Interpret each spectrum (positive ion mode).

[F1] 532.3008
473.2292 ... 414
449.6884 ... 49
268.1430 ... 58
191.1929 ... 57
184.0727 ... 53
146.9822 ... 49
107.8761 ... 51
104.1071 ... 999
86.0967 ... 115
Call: Losses from the precursor: C3H9N to 473.2292. C24H48NNaO8P+; most likely C24H48NO8P as [M+Na]+. No structure assigned. Likely class: Glycerophospholipids. It comes off at 326 s.

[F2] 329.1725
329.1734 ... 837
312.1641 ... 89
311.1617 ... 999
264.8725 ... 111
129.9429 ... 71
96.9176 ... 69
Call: Losses from the precursor: H2O to 311.1617. Best ion formula, uncertain: C18H26NaO4+. It comes off at 324 s.
Candidates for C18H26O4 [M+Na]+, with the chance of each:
  0.11 Compactin diol lactone, CC1C=CC2=CCCC(O)C2C1CCC1CC(O)CC(=O)O1
  0.89 none of these

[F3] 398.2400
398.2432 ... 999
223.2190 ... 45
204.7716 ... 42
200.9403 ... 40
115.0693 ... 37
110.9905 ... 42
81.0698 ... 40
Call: Ion formula C21H33N3NaO3+; adduct and structure open. Another ion of the same compound would help confirm this. It comes off at 321 s.

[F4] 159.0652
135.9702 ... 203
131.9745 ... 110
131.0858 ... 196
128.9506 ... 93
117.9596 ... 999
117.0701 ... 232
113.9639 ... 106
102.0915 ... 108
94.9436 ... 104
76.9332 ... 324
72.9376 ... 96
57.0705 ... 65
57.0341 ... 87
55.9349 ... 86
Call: Best ion formula, uncertain: C7H11O4+. A better scan would help confirm this. Some main peaks are unassigned, so the spectrum may be mixed. It comes off at 323 s.

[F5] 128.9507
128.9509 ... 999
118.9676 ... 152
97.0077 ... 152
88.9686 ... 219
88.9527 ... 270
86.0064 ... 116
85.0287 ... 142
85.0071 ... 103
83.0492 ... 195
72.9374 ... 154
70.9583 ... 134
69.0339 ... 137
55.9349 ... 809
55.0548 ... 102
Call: Probably not a sample metabolite as such: iron adduct ion, FeC2H3NO2+. It comes off at 332 s.

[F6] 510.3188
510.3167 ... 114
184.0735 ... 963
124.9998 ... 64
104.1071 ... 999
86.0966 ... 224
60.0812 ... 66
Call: A weak lead: LPC 16:1;O, C24H48NO8P, [M+H]+. It comes off at 325 s.

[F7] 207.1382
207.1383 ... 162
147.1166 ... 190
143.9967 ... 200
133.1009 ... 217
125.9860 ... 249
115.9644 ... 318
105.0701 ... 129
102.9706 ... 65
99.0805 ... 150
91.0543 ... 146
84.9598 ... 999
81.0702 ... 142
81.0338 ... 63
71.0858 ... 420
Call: Losses from the precursor: C2H4O2 to 147.1166. Best ion formula, uncertain: C13H19O2+. A better scan would help confirm this. Some main peaks are unassigned, so the spectrum may be mixed. It comes off at 326 s.

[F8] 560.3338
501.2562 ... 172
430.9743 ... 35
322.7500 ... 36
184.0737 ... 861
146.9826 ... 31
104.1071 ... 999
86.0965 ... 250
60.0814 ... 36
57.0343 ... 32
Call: Best ion formula, uncertain: C28H51NO8P+. Another ion of the same compound would help confirm this. It comes off at 335 s.

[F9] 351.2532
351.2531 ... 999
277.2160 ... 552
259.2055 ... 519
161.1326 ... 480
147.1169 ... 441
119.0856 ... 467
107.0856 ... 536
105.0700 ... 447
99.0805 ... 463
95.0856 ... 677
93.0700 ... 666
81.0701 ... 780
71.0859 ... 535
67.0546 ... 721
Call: A weak lead: MG 18:3;O, C21H36O5, [M+H-H2O]+. It comes off at 322 s.

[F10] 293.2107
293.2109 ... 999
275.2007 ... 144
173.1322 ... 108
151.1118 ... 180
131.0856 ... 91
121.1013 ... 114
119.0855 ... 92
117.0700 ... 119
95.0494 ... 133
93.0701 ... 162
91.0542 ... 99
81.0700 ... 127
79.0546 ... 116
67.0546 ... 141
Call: Losses from the precursor: H2O to 275.2007. Ion formula C18H29O3+; adduct and structure open. Likely class: Fatty Acyls. A better scan would help confirm this. It comes off at 331 s.

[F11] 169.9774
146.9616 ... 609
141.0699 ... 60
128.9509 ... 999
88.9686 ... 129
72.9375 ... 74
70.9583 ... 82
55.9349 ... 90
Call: Likely inorganic or metal-containing ion. It comes off at 324 s.

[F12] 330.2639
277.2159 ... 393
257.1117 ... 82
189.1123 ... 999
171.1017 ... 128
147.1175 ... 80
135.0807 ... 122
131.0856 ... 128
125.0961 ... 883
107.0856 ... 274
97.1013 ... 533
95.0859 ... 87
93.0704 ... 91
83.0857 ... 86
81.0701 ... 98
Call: C18H36NO4+; most likely C18H32O4 as [M+NH4]+. No structure assigned. Likely class: Fatty Acyls. It comes off at 321 s.
Candidates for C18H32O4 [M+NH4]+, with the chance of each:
  0.49 9-[(Z)-non-2-enoxy]-9-oxononanoic acid, CCCCCCC=CCOC(=O)CCCCCCCC(=O)O
  0.51 none of these

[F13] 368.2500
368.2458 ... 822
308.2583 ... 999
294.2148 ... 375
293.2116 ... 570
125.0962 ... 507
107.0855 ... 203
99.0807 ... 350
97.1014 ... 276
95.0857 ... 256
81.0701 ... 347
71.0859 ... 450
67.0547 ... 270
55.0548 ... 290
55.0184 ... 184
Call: Small ions: 125.0962 C8H13O+, 99.0807 C6H11O+, 97.1014 C7H13+, 95.0857 C7H11+, 81.0701 C6H9+, 71.0859 C5H11+, 67.0547 C5H7+, 55.0548 C4H7+. It comes off at 332 s.

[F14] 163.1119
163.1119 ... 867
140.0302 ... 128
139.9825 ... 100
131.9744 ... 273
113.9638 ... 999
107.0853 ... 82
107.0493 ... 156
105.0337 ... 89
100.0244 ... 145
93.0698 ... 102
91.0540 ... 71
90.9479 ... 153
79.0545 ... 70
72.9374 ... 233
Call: Losses from the precursor: C4H8 to 107.0493. Best ion formula, uncertain: C11H15O+. Some main peaks are unassigned, so the spectrum may be mixed. It comes off at 335 s.

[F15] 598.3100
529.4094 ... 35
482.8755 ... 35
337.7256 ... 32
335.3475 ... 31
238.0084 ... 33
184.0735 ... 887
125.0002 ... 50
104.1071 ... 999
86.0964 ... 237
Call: Small ions: 104.1071 C5H14NO+, 86.0964 C5H12N+. Ranked ion formulas (unconfirmed): C30H45N3NaO8+ 0.38. It comes off at 331 s.

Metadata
Species: Mus musculus
Mass spectrometer: Q Exactive
Preparation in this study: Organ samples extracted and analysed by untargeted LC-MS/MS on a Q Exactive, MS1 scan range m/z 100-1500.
Sex: female
Data set: ABX 3D Mouse Plates 22-28
